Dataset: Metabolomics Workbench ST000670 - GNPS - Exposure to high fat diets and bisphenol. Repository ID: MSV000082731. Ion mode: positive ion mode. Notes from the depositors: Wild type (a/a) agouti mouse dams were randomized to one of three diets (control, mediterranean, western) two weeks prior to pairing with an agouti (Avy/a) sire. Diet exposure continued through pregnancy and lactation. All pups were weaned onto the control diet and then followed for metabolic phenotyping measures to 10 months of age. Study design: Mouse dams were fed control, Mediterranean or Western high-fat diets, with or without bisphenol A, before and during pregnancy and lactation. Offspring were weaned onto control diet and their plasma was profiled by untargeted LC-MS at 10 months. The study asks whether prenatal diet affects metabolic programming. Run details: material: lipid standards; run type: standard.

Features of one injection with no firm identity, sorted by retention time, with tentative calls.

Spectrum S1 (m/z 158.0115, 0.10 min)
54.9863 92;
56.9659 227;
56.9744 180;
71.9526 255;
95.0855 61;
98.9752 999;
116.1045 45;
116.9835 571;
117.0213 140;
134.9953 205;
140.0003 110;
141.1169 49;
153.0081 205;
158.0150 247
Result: Reads as calcium adduct ion (CaC4H8NO3+).

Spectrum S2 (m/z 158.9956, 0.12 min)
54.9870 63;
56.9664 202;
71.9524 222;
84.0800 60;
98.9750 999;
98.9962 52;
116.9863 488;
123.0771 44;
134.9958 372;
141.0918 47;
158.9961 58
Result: Reads as inorganic or metal-containing ion.

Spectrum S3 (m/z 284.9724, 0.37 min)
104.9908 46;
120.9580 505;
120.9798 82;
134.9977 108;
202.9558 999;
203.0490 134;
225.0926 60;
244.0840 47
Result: Reads as inorganic or metal-containing ion. This scan alone may not settle the call.

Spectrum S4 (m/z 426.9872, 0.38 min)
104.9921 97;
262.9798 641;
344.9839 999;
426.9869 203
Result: Reads as inorganic or metal-containing ion.

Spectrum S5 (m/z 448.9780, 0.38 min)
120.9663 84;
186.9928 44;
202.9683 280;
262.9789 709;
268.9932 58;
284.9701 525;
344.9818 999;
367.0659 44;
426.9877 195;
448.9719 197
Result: Reads as inorganic or metal-containing ion. This scan alone may not settle the call.

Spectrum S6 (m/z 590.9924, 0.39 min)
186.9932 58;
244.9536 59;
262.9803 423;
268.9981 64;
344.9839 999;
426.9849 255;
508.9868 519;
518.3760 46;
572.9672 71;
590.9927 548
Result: Reads as inorganic or metal-containing ion.

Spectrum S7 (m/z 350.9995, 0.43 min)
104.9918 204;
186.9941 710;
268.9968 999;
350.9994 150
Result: Reads as salt cluster ion (C8H12O8Na5+).

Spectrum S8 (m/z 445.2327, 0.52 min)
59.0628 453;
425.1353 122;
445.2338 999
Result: Ion formula probably C24H33N2O6+. This ion alone may not settle the call.

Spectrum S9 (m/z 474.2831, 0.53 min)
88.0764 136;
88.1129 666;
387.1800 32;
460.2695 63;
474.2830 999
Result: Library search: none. Ranked ion formulas (unconfirmed): C27H40NO6+ 0.48. Small ions: 88.1129 C5H14N+, 88.0764 C4H10NO+.

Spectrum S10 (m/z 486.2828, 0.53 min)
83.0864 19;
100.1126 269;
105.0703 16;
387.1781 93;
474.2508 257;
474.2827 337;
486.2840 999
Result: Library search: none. Formula: undetermined. Small ions: 100.1126 C6H14N+, 83.0864 C6H11+.

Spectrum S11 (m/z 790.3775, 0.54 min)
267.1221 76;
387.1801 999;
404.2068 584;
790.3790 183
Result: Tentatively Cc1ccc(C2OC3COC(c4ccc(C)cc4)OC3C(C(O)CO)O2)cc1 (C22H26O6, [2M+NH4]+). This ion alone may not settle the call.
Peaks:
267.1221 C14H19O5+
387.1801 C22H27O6+
404.2068 C22H30NO6+
790.3790 precursor

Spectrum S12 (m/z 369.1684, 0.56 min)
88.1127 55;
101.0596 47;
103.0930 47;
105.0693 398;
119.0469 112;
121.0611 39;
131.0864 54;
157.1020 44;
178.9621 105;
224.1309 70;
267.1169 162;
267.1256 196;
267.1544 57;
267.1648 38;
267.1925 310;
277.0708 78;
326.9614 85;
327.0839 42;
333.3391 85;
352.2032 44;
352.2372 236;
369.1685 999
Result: Ion formula probably C22H25O5+. This ion alone may not settle the call.

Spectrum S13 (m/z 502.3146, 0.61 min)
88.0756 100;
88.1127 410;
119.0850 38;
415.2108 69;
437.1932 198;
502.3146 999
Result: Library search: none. Formula: undetermined. Small ions: 119.0850 C9H11+, 88.1127 C5H14N+, 88.0756 C4H10NO+.

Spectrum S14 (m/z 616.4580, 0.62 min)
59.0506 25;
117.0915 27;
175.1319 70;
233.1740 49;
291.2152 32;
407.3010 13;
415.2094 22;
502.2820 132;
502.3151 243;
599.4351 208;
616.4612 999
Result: Ion formula probably C30H66NO11+. This scan alone may not settle the call.

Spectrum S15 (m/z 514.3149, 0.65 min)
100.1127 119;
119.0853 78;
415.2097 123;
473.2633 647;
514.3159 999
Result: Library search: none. Formula: undetermined. Small ions: 119.0853 C9H11+, 100.1127 C6H14N+.

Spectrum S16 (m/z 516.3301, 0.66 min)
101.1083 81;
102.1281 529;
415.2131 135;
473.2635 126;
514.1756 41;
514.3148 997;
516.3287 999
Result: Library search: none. Ranked ion formulas (unconfirmed): C30H46NO6+ 0.48. Small ions: 102.1281 C6H16N+.

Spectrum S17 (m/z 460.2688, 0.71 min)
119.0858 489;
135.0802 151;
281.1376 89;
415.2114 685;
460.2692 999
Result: Ion formula probably C26H38NO6+.
Peaks:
119.0858 C9H11+
135.0802 C9H11O+
281.1376 C15H21O5+
415.2114 C24H31O6+ (C2H7N lost)
460.2692 precursor

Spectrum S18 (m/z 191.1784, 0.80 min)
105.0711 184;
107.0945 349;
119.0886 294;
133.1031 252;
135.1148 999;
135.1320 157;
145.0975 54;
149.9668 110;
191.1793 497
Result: Ion formula C14H23+; adduct and structure open. This scan alone may not settle the call. Some main peaks are unassigned, so the spectrum may be mixed.

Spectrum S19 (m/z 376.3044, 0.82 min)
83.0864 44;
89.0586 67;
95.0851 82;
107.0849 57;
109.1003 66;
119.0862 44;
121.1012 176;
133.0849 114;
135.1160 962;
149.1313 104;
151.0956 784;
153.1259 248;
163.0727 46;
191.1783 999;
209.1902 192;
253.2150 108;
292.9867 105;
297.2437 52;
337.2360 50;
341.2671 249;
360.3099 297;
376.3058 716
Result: Ion formula probably C20H42NO5+.
Peaks:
95.0851 C7H11+
107.0849 C8H11+
109.1003 C8H13+
119.0862 C9H11+
121.1012 C9H13+
135.1160 C10H15+
149.1313 C11H17+
151.0956 C6H15O4+
191.1783 C14H23+
297.2437 C18H33O3+ (C2H9NO2 lost)
341.2671 C20H37O4+ (H2O + NH3 lost)
376.3058 precursor

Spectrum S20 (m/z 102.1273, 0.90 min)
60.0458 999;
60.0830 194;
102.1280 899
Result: Ion formula probably C6H16N+.

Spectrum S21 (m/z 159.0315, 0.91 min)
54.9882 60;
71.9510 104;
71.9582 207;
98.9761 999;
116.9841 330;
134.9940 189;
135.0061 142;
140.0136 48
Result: Reads as inorganic or metal-containing ion.

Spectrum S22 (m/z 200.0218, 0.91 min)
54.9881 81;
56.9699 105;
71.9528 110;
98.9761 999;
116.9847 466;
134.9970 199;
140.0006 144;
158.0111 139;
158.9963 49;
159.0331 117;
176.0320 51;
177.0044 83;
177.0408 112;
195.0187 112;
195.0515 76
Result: Reads as calcium adduct ion (CaC6H10NO4+).
